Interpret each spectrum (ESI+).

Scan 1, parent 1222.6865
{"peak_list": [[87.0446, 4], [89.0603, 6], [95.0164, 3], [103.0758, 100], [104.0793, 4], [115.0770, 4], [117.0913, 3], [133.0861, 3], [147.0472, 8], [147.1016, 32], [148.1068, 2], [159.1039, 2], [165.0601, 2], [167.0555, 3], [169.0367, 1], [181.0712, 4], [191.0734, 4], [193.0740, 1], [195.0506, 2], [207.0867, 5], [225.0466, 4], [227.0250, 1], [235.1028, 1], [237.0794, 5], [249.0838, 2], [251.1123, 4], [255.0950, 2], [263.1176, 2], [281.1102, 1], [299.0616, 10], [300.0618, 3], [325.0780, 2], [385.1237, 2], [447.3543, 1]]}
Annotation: Small ions: 103.0758 C5H11O2+, 89.0603 C4H9O2+. RT 8.5 min.

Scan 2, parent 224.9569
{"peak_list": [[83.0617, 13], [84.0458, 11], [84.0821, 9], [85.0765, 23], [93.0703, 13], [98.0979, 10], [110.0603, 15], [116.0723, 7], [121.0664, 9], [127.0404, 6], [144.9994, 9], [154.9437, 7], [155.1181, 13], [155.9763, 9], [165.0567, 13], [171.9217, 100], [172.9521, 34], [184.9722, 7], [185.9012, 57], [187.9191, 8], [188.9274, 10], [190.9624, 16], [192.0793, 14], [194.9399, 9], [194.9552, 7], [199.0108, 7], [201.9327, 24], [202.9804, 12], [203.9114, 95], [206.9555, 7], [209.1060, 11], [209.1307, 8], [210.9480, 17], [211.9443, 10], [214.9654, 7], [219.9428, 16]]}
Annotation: Unassigned. RT 0.4 min.

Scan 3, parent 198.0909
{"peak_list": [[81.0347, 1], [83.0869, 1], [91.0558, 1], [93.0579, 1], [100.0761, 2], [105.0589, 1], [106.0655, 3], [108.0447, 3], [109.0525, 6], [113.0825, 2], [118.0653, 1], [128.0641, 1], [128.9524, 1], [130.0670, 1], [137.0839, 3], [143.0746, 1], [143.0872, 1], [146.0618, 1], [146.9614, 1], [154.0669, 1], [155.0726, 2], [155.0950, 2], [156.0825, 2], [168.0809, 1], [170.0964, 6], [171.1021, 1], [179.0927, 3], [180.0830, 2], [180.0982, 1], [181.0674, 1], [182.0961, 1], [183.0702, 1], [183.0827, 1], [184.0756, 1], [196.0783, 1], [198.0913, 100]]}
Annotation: The ion is C13H12NO+. RT 4.7 min.

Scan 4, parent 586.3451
{"peak_list": [[83.0505, 7], [87.0454, 8], [89.0602, 42, "C4H9O2+"], [103.0758, 53, "C5H11O2+"], [107.0718, 10], [111.0456, 21], [129.0562, 6], [133.0859, 20, "C6H13O3+"], [137.0614, 6], [147.1018, 16, "C7H15O3+"], [155.0702, 100], [156.0765, 6], [173.0808, 55, "C8H13O4+"], [177.1143, 6], [179.0025, 9], [217.1069, 50, "C10H17O5+"], [218.1141, 6], [219.0763, 24], [251.0845, 8], [261.1335, 36, "C12H21O6+"], [262.1407, 7], [267.0533, 12], [271.0315, 7, "C7H11O11+"], [281.1124, 11], [288.0345, 7, "C10H10NO9+"], [289.0423, 7, "C7H13O12+"], [305.1607, 14, "C14H25O7+"], [353.0493, 7], [377.0962, 7], [393.2176, 6], [456.1997, 6], [492.1627, 12], [497.2211, 6], [519.1981, 11], [569.3262, 7], [586.3434, 15, "precursor"]]}
Annotation: Ion C26H52NO13+, likely [M+NH4]+ of C26H48O13; structure open. RT 4.0 min.

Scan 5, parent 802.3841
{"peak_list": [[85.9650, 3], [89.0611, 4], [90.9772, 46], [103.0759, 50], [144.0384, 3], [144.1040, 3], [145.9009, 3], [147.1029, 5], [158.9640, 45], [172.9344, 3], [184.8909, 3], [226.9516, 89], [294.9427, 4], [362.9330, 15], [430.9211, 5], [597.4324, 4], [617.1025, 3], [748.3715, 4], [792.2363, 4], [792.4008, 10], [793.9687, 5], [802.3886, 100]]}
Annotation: Small ions: 147.1029 C7H15O3+, 103.0759 C5H11O2+. RT 10.9 min.

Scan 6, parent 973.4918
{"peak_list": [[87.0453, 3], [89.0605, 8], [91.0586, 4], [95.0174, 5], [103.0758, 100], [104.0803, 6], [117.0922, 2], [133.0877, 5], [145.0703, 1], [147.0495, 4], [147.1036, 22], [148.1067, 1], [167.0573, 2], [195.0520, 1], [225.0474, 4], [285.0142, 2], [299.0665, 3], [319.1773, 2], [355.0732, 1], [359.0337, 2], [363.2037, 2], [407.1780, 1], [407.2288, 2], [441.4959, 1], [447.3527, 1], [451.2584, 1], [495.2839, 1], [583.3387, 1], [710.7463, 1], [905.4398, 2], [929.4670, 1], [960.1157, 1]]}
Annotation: Small ions: 103.0758 C5H11O2+, 89.0605 C4H9O2+. RT 10.7 min.

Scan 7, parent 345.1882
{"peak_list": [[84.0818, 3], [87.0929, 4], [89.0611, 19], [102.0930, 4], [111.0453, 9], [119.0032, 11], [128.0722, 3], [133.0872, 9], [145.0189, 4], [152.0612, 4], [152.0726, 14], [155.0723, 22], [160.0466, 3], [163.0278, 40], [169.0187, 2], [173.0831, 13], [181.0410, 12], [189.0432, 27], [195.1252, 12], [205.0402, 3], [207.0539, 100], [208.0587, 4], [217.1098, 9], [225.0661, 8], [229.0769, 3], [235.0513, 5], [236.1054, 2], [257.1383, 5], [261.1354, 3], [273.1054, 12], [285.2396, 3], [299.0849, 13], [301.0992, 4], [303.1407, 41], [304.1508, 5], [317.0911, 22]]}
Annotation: Small ions: 133.0872 C6H13O3+, 111.0453 C6H7O2+. RT 2.7 min.

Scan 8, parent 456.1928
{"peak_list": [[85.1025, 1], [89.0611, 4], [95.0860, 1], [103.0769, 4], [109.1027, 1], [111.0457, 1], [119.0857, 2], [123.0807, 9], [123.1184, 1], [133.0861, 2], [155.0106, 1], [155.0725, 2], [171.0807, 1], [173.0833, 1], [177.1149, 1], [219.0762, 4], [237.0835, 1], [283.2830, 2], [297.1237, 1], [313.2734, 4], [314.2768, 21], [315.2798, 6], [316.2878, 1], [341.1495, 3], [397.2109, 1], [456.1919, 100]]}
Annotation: Small ions: 119.0857 C9H11+, 95.0860 C7H11+. RT 6.0 min.

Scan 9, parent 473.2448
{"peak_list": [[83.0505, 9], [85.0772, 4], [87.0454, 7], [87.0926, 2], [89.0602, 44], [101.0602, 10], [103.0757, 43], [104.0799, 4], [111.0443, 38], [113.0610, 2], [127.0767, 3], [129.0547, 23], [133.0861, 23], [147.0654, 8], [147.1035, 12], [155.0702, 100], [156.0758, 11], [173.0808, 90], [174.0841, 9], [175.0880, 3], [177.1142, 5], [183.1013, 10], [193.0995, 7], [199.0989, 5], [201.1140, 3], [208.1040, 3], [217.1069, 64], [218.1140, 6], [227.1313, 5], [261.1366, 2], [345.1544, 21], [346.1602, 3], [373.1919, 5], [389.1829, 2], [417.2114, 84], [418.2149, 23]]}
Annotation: Small ions: 103.0757 C5H11O2+, 101.0602 C5H9O2+, 89.0602 C4H9O2+. Candidate ion formulas, none certain: C17H37N4O11+, score 0.12. RT 4.7 min.

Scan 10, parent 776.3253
{"peak_list": [[84.0455, 6, "C4H6NO+"], [99.9004, 2], [101.0722, 4], [115.0524, 2], [126.8945, 3], [127.0882, 40], [130.0510, 6, "C5H8NO3+"], [136.0757, 75, "C8H10NO+"], [137.0797, 8], [147.0783, 11], [155.0815, 51], [182.0826, 4], [193.0977, 31, "C10H13N2O2+"], [219.9357, 3], [221.0921, 20, "C11H13N2O3+"], [233.0959, 4, "C17H13O+"], [278.1180, 24, "C18H16NO2+"], [279.1339, 100, "C14H19N2O4+"], [280.1374, 19], [311.1447, 10], [335.1385, 5], [336.1552, 58, "C16H22N3O5+"], [337.1643, 12], [339.1386, 3], [395.1763, 4], [396.1607, 4], [413.1879, 5], [470.2118, 13], [499.2240, 4, "C30H31N2O5+"], [556.2505, 4]]}
Annotation: Ion C38H46N7O11+, likely [M+H]+ of C38H45N7O11; structure open. RT 2.5 min.
Structure candidates for C38H45N7O11 [M+H]+, most likely first: NCC(=O)NC(Cc1ccc(O)cc1)C(=O)NCC(=O)NC(Cc1ccc(O)cc1)C(=O)NCC(=O)N1CCCC1C(=O)NC(Cc1ccc(O)cc1)C(=O)O (in silico) (0.08); NC(Cc1ccc(O)cc1)C(=O)NCC(=O)NCC(=O)NC(Cc1ccc(O)cc1)C(=O)NCC(=O)N1CCCC1C(=O)NC(Cc1ccc(O)cc1)C(=O)O (in silico) (0.06); something else (0.86)

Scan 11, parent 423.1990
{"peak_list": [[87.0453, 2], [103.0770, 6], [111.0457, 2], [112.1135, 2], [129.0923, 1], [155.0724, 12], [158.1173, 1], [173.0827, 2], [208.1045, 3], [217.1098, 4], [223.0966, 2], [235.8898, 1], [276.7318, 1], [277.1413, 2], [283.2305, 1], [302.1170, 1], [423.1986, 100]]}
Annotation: The ion is C20H32NaO8+. Another ion of the same compound would help confirm this. RT 5.4 min.

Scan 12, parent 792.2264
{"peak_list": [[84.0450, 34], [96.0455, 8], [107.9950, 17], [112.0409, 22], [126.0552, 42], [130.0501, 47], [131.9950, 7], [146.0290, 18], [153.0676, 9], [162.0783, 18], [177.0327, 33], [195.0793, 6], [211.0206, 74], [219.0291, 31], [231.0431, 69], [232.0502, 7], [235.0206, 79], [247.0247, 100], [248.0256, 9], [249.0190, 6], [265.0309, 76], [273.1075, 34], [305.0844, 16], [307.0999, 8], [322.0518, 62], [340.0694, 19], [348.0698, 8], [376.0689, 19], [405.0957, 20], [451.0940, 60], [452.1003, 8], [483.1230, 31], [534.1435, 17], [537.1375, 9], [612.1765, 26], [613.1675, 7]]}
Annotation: Small ions: 130.0501 C5H8NO3+, 96.0455 C5H6NO+, 84.0450 C4H6NO+. RT 0.4 min.

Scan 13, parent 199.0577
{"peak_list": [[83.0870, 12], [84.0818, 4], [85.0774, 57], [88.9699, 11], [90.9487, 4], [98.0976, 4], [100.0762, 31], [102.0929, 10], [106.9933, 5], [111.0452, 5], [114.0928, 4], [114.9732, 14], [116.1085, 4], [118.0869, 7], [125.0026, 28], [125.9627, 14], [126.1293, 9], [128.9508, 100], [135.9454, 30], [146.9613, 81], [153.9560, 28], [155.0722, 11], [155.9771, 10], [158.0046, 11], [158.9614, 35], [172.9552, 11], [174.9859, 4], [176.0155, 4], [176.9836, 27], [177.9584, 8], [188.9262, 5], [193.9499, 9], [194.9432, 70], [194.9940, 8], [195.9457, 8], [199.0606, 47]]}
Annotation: Not annotated. RT 1.2 min.

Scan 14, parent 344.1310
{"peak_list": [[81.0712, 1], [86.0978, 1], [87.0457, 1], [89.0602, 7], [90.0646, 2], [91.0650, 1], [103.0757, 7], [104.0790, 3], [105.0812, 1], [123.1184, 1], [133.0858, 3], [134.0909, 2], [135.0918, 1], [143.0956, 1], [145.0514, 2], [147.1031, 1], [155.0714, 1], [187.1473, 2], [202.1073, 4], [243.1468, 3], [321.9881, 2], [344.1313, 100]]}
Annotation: Small ions: 135.0918 C8H11N2+, 89.0602 C4H9O2+. RT 2.3 min.

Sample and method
Species: Homo sapiens
Mass spectrometer: Q Exactive
Preparation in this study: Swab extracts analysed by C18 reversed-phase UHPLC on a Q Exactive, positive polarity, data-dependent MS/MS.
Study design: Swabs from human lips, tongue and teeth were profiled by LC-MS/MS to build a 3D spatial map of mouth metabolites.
Material: mouth swab
Method: C18 RP-UHPLC, Q Exactive, positive mode
Dataset: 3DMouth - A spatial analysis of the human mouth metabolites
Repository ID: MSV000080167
